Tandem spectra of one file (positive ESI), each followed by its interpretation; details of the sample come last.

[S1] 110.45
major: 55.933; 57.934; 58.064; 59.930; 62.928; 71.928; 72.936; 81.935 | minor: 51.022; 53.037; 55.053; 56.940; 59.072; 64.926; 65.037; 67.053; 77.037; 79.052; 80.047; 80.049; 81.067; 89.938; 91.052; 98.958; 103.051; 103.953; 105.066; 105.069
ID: Not annotated. Retention time: 25.1 min.

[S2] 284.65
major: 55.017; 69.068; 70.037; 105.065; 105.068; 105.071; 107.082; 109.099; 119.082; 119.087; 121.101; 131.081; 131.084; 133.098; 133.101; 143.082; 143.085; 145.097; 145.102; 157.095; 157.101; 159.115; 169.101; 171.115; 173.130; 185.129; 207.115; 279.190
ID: Unassigned. Retention time: 25.1 min.

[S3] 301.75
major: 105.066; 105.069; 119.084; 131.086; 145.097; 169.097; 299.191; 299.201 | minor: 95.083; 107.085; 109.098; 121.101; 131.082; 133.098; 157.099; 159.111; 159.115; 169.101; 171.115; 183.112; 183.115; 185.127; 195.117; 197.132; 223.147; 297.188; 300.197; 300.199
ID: Not annotated. Retention time: 25.1 min.

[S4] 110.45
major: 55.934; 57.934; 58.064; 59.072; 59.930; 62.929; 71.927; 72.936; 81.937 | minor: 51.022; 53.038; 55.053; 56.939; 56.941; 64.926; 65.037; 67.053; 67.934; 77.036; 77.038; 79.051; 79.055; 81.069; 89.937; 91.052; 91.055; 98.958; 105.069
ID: Unknown. Retention time: 25.1 min.

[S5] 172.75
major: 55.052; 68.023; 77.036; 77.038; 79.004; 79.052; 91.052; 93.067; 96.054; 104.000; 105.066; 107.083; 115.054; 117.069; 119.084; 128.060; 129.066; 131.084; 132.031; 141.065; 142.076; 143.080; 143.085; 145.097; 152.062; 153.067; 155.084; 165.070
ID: Unassigned. Retention time: 25.1 min.

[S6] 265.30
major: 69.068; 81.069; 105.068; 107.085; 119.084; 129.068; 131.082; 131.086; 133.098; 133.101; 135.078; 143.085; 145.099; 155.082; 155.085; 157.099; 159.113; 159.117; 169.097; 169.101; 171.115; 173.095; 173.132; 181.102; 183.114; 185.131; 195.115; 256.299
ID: No annotation. Retention time: 25.1 min.

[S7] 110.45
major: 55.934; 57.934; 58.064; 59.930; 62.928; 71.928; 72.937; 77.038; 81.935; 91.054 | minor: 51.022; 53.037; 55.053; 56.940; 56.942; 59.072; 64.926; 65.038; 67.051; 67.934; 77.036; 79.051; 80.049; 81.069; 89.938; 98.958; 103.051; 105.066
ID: Not annotated. Retention time: 25.1 min.

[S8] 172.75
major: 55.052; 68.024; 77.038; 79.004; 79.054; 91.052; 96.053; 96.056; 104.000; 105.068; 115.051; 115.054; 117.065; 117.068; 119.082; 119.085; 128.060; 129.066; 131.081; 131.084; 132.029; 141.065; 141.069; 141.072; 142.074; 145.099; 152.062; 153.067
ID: Unknown. Retention time: 25.1 min.

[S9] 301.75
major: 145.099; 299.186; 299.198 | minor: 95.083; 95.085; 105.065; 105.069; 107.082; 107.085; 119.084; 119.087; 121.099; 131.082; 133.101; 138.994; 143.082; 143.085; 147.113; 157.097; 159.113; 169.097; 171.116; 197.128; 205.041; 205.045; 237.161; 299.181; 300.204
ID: Small ions: 95.085 C7H11+. Retention time: 25.1 min.

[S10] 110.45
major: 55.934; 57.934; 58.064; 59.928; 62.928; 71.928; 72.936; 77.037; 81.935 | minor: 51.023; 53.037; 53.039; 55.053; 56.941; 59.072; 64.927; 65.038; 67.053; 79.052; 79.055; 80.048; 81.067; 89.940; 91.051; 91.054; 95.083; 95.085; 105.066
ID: No annotation. Retention time: 25.1 min.

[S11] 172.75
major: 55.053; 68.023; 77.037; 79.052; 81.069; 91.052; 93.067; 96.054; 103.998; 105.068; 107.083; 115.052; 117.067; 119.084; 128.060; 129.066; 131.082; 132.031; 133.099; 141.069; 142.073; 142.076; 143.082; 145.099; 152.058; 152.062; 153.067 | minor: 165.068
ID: Not annotated. Retention time: 25.1 min.

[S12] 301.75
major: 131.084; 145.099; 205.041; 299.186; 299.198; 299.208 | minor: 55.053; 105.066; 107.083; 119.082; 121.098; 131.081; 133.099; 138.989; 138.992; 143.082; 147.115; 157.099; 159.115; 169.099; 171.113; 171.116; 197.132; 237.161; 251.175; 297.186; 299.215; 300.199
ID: No confident match or formula. Retention time: 25.1 min.

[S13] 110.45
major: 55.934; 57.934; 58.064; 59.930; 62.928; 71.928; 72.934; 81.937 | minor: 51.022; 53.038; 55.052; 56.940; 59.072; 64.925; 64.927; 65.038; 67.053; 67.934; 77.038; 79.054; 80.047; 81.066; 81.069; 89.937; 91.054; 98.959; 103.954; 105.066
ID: No annotation. Retention time: 25.1 min.

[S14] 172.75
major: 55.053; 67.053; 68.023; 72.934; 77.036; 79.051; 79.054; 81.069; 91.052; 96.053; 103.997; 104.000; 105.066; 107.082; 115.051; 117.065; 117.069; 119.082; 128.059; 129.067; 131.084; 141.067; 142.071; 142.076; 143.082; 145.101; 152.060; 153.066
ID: Unknown. Retention time: 25.1 min.

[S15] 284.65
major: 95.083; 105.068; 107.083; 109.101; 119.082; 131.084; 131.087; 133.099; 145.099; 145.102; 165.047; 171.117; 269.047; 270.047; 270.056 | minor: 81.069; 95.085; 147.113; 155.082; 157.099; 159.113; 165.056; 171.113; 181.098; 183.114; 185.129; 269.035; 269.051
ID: Unassigned. Retention time: 25.1 min.

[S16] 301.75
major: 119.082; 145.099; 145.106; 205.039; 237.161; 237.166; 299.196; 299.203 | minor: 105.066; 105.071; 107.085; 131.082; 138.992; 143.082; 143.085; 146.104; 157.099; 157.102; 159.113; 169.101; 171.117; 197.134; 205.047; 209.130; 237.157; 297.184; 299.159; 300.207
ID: Not annotated. Retention time: 25.1 min.

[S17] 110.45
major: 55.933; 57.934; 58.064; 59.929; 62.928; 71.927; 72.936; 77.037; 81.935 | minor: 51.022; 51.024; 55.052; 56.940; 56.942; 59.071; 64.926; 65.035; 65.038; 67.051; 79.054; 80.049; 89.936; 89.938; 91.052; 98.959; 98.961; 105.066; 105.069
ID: Not annotated. Retention time: 25.1 min.

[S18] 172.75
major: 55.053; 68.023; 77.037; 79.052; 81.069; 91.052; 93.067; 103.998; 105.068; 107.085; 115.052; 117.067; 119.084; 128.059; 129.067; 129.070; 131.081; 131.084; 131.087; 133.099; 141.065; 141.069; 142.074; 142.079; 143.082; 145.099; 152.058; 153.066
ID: No annotation. Retention time: 25.1 min.

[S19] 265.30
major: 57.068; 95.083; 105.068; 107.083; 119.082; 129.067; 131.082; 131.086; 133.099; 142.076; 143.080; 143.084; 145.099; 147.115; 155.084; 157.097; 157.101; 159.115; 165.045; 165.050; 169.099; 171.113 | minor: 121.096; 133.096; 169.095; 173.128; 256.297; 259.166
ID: No confident match or formula. Retention time: 25.1 min.

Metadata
Organism listed for the study: Water
This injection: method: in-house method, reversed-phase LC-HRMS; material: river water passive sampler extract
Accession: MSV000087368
